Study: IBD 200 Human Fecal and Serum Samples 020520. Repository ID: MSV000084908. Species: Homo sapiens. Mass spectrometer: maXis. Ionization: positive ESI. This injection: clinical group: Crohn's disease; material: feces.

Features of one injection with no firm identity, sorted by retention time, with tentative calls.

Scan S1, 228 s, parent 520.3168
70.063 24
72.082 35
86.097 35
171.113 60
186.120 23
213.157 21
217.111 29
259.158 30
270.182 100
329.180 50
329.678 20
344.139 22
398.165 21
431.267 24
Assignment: Fragments with one fitting formula: 86.097 C5H12N+, 72.082 C4H10N+, 70.063 C4H8N+. Commonly read as 86.097 (leucine or isoleucine immonium), 70.063 (proline immonium), though other structures fit.

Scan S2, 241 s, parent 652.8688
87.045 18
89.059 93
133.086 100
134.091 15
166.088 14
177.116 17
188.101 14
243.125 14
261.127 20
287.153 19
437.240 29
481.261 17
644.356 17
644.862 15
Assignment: Fragments with one fitting formula: 89.059 C4H9O2+, 87.045 C4H7O2+. Commonly read as 89.059 (polyethylene glycol unit), though other structures fit.

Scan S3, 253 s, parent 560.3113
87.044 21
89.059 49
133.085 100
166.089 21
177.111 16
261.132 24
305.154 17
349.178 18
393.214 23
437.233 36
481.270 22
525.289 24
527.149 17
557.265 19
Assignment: Fragments with one fitting formula: 89.059 C4H9O2+, 87.044 C4H7O2+. Commonly read as 89.059 (polyethylene glycol unit), though other structures fit.
